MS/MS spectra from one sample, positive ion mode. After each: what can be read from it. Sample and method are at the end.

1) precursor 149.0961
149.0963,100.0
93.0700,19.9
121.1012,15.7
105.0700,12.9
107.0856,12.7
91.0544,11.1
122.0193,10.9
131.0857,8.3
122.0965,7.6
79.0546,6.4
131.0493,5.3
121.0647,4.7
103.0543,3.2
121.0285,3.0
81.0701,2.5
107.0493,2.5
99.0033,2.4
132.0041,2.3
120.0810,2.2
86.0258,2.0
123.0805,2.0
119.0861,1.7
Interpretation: Neutral losses: H2O to 131.0857, C2H4 to 121.0647, C2H2O to 107.0856, C2H6O to 103.0543. Small ions: 131.0857 C10H11+, 120.0810 C8H10N+, 119.0861 C9H11+, 107.0856 C8H11+, 105.0700 C8H9+, 103.0543 C8H7+, 93.0700 C7H9+, 91.0544 C7H7+, 81.0701 C6H9+, 79.0546 C6H7+. Often a marker: 91.0544 (benzyl or tropylium); isomers are possible. It comes off at 198 s.

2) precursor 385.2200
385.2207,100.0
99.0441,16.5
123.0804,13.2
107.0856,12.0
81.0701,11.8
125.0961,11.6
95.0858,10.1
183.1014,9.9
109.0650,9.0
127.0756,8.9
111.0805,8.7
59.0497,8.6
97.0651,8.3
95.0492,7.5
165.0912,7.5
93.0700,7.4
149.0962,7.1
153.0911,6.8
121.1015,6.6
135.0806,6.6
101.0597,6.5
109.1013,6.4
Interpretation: Ion formula probably C20H33O7+. This ion alone may not settle the call. It comes off at 200 s.
Assigned peaks: 385.2207: precursor; 183.1014: C10H15O3+; 165.0912: C10H13O2+; 153.0911: C9H13O2+; 149.0962: C10H13O+; 127.0756: C7H11O2+; 111.0805: C7H11O+; 109.1013: C8H13+; 109.0650: C7H9O+; 107.0856: C8H11+; 101.0597: C5H9O2+; 99.0441: C5H7O2+; 97.0651: C6H9O+; 95.0858: C7H11+; 95.0492: C6H7O+; 93.0700: C7H9+; 81.0701: C6H9+; 59.0497: C3H7O+

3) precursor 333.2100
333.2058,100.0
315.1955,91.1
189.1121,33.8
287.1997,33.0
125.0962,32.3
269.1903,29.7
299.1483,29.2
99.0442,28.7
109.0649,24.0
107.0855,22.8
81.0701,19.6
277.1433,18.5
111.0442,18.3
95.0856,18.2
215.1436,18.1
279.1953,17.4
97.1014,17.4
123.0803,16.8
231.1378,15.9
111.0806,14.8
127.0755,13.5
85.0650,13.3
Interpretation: Small ions: 107.0855 C8H11+, 97.1014 C7H13+, 95.0856 C7H11+, 85.0650 C5H9O+, 81.0701 C6H9+. It comes off at 197 s.

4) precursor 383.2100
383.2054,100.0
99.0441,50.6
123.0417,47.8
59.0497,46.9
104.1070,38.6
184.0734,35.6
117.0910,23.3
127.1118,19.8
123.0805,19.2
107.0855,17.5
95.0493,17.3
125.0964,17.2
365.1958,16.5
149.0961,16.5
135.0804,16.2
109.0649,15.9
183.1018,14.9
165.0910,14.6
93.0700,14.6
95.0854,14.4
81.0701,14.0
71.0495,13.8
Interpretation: Small ions: 107.0855 C8H11+, 104.1070 C5H14NO+, 95.0854 C7H11+, 93.0700 C7H9+, 81.0701 C6H9+, 71.0495 C4H7O+, 59.0497 C3H7O+. Often a marker: 104.1070 (choline); isomers are possible. It comes off at 189 s.

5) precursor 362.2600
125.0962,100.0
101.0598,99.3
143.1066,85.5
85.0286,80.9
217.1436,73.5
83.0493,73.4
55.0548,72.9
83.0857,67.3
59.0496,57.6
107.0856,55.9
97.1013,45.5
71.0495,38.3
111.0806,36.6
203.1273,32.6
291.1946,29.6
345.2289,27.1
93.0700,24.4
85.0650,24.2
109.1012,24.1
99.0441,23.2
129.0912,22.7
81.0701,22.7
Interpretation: Small ions: 109.1012 C8H13+, 107.0856 C8H11+, 97.1013 C7H13+, 93.0700 C7H9+, 85.0286 C4H5O2+, 83.0857 C6H11+, 81.0701 C6H9+, 71.0495 C4H7O+, 59.0496 C3H7O+, 55.0548 C4H7+. It comes off at 198 s.

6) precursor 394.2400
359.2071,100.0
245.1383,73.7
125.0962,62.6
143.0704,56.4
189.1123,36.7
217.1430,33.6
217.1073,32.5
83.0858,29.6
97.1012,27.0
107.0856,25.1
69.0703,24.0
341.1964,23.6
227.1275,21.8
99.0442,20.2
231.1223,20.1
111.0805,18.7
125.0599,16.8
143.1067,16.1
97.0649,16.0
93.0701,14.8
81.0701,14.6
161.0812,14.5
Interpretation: Small ions: 107.0856 C8H11+, 97.1012 C7H13+, 93.0701 C7H9+, 83.0858 C6H11+, 81.0701 C6H9+, 69.0703 C5H9+. It comes off at 199 s.

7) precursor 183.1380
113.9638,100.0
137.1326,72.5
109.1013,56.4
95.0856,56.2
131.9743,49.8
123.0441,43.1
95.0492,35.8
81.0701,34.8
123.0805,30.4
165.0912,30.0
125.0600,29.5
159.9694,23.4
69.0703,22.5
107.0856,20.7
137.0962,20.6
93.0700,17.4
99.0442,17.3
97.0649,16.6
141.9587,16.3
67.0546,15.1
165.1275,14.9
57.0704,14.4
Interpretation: Likely formula C11H18O2 ([M+H]+, ion C11H19O2+). It comes off at 190 s.
Assigned peaks: 165.1275: C11H17O+ (H2O lost); 137.1326: C10H17+ (CH2O2 lost); 137.0962: C9H13O+ (C2H6O lost); 125.0600: C7H9O2+ (C4H10 lost); 109.1013: C8H13+ (C3H6O2 lost); 107.0856: C8H11+ (C3H8O2 lost); 99.0442: C5H7O2+ (C6H12 lost); 97.0649: C6H9O+ (C5H10O lost); 95.0856: C7H11+ (C4H8O2 lost); 95.0492: C6H7O+ (C5H12O lost); 93.0700: C7H9+ (C4H10O2 lost); 81.0701: C6H9+; 69.0703: C5H9+; 67.0546: C5H7+; 57.0704: C4H9+

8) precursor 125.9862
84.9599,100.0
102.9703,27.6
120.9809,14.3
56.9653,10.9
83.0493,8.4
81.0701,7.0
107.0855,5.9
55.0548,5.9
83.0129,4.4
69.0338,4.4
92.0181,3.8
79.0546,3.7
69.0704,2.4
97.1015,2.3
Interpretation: Probably not a sample metabolite as such: calcium adduct ion, CaC3H4NO2+. It comes off at 197 s.

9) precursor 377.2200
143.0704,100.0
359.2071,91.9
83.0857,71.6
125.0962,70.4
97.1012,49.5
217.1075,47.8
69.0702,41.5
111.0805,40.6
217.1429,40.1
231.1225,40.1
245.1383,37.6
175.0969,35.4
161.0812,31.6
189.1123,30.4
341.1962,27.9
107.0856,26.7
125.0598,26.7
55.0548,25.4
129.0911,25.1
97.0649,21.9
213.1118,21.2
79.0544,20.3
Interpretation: Small ions: 107.0856 C8H11+, 97.1012 C7H13+, 83.0857 C6H11+, 79.0544 C6H7+, 69.0702 C5H9+, 55.0548 C4H7+. Candidate ion formulas, none certain: C19H29N4O4+ (score 0.11, explains 100%). It comes off at 198 s.

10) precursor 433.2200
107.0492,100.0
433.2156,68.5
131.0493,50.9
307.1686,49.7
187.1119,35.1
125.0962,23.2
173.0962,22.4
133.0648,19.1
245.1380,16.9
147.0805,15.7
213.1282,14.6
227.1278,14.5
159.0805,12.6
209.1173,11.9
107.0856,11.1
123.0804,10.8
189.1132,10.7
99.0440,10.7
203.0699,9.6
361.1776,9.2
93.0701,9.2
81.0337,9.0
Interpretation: Small ions: 107.0856 C8H11+, 93.0701 C7H9+, 81.0337 C5H5O+. Candidate ion formulas, none certain: C24H33O7+ (score 0.18, explains 97%); C22H34NaO7+ (score 0.18, explains 100%). It comes off at 194 s.

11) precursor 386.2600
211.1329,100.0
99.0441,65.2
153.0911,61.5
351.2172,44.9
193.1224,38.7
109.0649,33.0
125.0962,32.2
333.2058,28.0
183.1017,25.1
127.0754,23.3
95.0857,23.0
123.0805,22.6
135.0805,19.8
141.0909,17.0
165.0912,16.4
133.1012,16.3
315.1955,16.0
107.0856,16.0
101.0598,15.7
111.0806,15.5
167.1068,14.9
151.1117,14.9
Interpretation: Small ions: 107.0856 C8H11+, 95.0857 C7H11+. It comes off at 196 s.

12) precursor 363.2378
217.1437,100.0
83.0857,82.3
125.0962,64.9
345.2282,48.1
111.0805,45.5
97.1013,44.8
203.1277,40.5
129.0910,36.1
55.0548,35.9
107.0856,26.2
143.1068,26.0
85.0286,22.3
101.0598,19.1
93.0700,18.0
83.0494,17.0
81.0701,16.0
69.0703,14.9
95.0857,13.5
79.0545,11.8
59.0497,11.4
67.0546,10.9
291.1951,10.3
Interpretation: Ion formula probably C18H35O7+. It comes off at 200 s.
Assigned peaks: 345.2282: C18H33O6+ (H2O lost); 291.1951: C18H27O3+ (H8O4 lost); 217.1437: C11H21O4+; 203.1277: C10H19O4+; 143.1068: C8H15O2+; 129.0910: C7H13O2+; 111.0805: C7H11O+; 107.0856: C8H11+; 101.0598: C5H9O2+; 97.1013: C7H13+; 95.0857: C7H11+; 93.0700: C7H9+; 85.0286: C4H5O2+; 83.0857: C6H11+; 83.0494: C5H7O+; 81.0701: C6H9+; 79.0545: C6H7+; 69.0703: C5H9+; 67.0546: C5H7+; 59.0497: C3H7O+; 55.0548: C4H7+

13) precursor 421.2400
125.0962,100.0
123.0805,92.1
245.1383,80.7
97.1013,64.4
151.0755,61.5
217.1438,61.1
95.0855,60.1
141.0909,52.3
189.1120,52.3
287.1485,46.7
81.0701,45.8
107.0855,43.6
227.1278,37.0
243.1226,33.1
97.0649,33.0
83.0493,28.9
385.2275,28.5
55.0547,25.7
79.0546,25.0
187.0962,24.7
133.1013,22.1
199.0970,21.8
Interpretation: Small ions: 107.0855 C8H11+, 97.1013 C7H13+, 95.0855 C7H11+, 81.0701 C6H9+, 79.0546 C6H7+, 55.0547 C4H7+. It comes off at 192 s.

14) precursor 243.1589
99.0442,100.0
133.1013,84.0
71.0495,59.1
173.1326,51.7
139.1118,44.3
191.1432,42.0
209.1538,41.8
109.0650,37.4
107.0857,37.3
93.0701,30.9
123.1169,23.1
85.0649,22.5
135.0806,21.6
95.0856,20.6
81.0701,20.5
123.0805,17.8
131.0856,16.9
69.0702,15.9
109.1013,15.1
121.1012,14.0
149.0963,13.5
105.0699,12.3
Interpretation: Likely formula C13H22O4 ([M+H]+, ion C13H23O4+). It comes off at 197 s.
Assigned peaks: 149.0963: C10H13O+ (C3H10O3 lost); 139.1118: C9H15O+; 131.0856: C10H11+; 123.1169: C9H15+; 109.1013: C8H13+; 109.0650: C7H9O+; 107.0857: C8H11+; 105.0699: C8H9+; 99.0442: C5H7O2+; 95.0856: C7H11+; 93.0701: C7H9+; 85.0649: C5H9O+; 81.0701: C6H9+; 71.0495: C4H7O+; 69.0702: C5H9+

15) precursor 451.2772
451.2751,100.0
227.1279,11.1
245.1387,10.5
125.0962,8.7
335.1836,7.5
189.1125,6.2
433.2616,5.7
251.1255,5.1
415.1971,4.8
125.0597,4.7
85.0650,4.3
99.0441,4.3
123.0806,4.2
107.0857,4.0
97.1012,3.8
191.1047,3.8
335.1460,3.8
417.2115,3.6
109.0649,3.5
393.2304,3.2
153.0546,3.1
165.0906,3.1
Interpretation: Small ions: 107.0857 C8H11+, 97.1012 C7H13+. It comes off at 199 s.

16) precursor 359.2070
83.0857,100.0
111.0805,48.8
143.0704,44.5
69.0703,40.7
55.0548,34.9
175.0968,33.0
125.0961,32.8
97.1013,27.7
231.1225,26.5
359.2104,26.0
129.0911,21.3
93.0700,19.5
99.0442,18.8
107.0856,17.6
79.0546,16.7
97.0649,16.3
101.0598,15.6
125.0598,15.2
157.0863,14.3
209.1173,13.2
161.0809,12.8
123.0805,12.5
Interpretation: Ion formula probably C18H31O7+. It comes off at 197 s.
Assigned peaks: 359.2104: precursor; 231.1225: C11H19O5+; 209.1173: C12H17O3+; 175.0968: C8H15O4+; 161.0809: C7H13O4+; 157.0863: C8H13O3+; 143.0704: C7H11O3+; 129.0911: C7H13O2+; 125.0598: C7H9O2+; 111.0805: C7H11O+; 107.0856: C8H11+; 101.0598: C5H9O2+; 99.0442: C5H7O2+; 97.1013: C7H13+; 97.0649: C6H9O+; 93.0700: C7H9+; 83.0857: C6H11+; 79.0546: C6H7+; 69.0703: C5H9+; 55.0548: C4H7+
Structure candidates for C18H30O7 [M+H]+, most likely first: 9-[(8-carboxyoctanoyl)oxy]-9-oxononanoic acid, O=C(O)CCCCCCCC(=O)OC(=O)CCCCCCCC(=O)O, p=0.16; something else, p=0.84

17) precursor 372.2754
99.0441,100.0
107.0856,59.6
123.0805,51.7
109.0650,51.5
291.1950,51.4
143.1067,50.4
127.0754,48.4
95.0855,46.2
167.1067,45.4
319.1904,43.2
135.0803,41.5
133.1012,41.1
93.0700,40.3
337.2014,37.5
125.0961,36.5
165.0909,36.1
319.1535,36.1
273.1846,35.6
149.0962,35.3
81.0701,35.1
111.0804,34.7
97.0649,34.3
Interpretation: Likely formula C20H34O5 ([M+NH4]+, ion C20H38NO5+). It comes off at 192 s.
Assigned peaks: 291.1950: C18H27O3+ (C2H11NO2 lost); 273.1846: C18H25O2+ (C2H13NO3 lost); 167.1067: C10H15O2+; 165.0909: C10H13O2+; 149.0962: C10H13O+; 143.1067: C8H15O2+; 127.0754: C7H11O2+; 111.0804: C7H11O+; 109.0650: C7H9O+; 107.0856: C8H11+; 99.0441: C5H7O2+; 97.0649: C6H9O+; 95.0855: C7H11+; 93.0700: C7H9+; 81.0701: C6H9+

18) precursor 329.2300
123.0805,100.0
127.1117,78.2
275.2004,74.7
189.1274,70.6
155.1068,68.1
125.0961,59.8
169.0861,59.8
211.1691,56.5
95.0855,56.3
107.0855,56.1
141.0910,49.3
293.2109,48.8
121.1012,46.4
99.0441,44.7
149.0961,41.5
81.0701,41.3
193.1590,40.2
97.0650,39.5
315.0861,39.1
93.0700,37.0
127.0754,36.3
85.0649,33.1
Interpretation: Likely formula C18H32O5 ([M+H]+, ion C18H33O5+). It comes off at 195 s.
Assigned peaks: 293.2109: C18H29O3+ (2 H2O lost); 275.2004: C18H27O2+ (3 H2O lost); 211.1691: C13H23O2+; 193.1590: C13H21O+; 169.0861: C9H13O3+; 155.1068: C9H15O2+; 149.0961: C10H13O+; 141.0910: C8H13O2+; 127.1117: C8H15O+; 127.0754: C7H11O2+; 107.0855: C8H11+; 99.0441: C5H7O2+; 97.0650: C6H9O+; 95.0855: C7H11+; 93.0700: C7H9+; 85.0649: C5H9O+; 81.0701: C6H9+

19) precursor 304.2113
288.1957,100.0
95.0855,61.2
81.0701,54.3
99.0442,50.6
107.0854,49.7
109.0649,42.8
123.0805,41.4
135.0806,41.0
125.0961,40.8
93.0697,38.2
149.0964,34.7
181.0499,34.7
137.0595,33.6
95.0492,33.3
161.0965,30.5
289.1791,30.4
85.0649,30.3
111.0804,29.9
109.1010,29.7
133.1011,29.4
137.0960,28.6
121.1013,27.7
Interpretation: Small ions: 109.1010 C8H13+, 95.0855 C7H11+, 93.0697 C7H9+, 81.0701 C6H9+. It comes off at 190 s.

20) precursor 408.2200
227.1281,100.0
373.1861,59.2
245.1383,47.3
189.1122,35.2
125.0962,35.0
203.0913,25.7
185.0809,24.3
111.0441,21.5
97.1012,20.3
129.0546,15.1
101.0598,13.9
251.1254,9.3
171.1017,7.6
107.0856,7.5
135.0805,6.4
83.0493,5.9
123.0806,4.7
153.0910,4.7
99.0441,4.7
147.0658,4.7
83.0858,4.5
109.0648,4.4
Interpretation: Ion formula probably C18H34NO9+. It comes off at 201 s.
Assigned peaks: 373.1861: C18H29O8+ (H2O + NH3 lost); 245.1383: C12H21O5+; 227.1281: C12H19O4+; 203.0913: C9H15O5+; 189.1122: C9H17O4+; 185.0809: C9H13O4+; 171.1017: C9H15O3+; 153.0910: C9H13O2+; 147.0658: C6H11O4+; 129.0546: C6H9O3+; 111.0441: C6H7O2+; 109.0648: C7H9O+; 107.0856: C8H11+; 101.0598: C5H9O2+; 99.0441: C5H7O2+; 97.1012: C7H13+; 83.0858: C6H11+; 83.0493: C5H7O+

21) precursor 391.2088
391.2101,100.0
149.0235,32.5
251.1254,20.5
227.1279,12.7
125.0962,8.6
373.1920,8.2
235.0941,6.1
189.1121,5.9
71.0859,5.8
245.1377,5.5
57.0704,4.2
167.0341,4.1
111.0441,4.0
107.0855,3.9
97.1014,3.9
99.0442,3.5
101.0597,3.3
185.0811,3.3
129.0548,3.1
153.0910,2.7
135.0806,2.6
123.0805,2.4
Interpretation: Likely formula C20H32O6 ([M+Na]+, ion C20H32NaO6+). It comes off at 202 s.
Assigned peaks: 391.2101: precursor; 251.1254: C12H20NaO4+; 245.1377: C12H21O5+; 235.0941: C11H16NaO4+; 227.1279: C12H19O4+; 189.1121: C9H17O4+; 185.0811: C9H13O4+; 167.0341: C8H7O4+; 153.0910: C9H13O2+; 149.0235: C8H5O3+; 129.0548: C6H9O3+; 111.0441: C6H7O2+; 107.0855: C8H11+; 101.0597: C5H9O2+; 99.0442: C5H7O2+; 97.1014: C7H13+; 71.0859: C5H11+; 57.0704: C4H9+

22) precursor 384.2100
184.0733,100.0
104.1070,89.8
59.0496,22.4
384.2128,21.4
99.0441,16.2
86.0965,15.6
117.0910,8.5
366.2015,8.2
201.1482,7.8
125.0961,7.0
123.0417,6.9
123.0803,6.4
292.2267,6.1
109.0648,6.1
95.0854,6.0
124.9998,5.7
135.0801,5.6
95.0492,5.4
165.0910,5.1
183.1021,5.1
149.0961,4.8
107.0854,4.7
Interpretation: Small ions: 104.1070 C5H14NO+, 95.0854 C7H11+, 86.0965 C5H12N+, 59.0496 C3H7O+. Often a marker: 104.1070 (choline); isomers are possible. It comes off at 188 s.

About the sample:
Sample origin: Homo sapiens
Instrument: Q Exactive
Method: C18 positive ESI, Q Exactive
Extract: ethanol-water (9:1)
Material: vagina
Clinical group: healthy
Data set: Amerindians UrbanizationGradient
Keywords: feces, urine, skin, urban
